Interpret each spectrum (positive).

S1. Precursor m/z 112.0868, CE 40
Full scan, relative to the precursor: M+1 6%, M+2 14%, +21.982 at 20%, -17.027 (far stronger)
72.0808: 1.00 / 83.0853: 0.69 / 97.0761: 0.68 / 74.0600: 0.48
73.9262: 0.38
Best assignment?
Ion formula C5H10N3+; adduct and structure open. Elutes at 25.9 min.

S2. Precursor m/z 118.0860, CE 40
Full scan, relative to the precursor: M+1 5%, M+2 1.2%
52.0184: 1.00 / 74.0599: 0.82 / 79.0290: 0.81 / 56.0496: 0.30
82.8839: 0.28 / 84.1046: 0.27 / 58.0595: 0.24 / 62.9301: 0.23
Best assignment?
Ion formula C5H12NO2+; adduct and structure open. This scan alone may not settle the call. Elutes at 26.0 min.
Annotated peaks: 52.0184: C3H2N+ (C2H10O2 lost); 56.0496: C3H6N+ (C2H6O2 lost); 74.0599: C3H8NO+ (C2H4O lost)

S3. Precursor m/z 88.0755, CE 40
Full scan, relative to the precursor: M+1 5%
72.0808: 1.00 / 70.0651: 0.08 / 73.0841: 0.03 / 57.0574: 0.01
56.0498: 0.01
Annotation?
Ion formula C4H10NO+; adduct and structure open. Elutes at 25.9 min.

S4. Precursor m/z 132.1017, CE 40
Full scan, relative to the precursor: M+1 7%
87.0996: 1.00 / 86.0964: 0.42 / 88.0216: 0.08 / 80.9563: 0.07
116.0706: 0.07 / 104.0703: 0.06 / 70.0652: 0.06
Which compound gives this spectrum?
Ion C6H14NO2+, likely [M+H]+ of C6H13NO2; structure open. Much of the strong signal is not assigned to this ion. Elutes at 25.9 min.

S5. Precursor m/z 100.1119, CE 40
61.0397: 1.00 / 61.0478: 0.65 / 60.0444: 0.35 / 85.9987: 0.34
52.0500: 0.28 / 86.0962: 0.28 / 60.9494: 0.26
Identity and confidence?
Best ion formula, uncertain: C6H14N+. Possibly formed in the source. Much of the strong signal is not assigned to this ion. The spectrum may be mixed. Elutes at 25.9 min.

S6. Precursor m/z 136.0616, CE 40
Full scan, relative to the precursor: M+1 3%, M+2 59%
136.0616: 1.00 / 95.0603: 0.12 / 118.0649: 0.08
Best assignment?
Best ion formula, uncertain: C5H6N5+. This scan alone may not settle the call. Elutes at 25.9 min.

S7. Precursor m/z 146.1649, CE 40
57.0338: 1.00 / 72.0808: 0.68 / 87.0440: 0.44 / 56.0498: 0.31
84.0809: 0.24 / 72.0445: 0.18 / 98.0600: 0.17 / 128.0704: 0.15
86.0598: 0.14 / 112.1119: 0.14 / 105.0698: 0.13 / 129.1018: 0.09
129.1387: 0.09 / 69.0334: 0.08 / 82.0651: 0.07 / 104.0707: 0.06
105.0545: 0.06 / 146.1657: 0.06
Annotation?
Ion formula C7H20N3+; adduct and structure open. The spectrum may be mixed. Elutes at 25.9 min.

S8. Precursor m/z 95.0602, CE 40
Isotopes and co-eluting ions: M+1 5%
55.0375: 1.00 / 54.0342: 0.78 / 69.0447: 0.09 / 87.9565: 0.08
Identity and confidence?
Ion formula C5H7N2+; adduct and structure open. Much of the strong signal is not assigned to this ion. Elutes at 26.0 min.

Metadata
Source: Mus musculus
Instrument: Thermo Q Exactive Orbitrap
Run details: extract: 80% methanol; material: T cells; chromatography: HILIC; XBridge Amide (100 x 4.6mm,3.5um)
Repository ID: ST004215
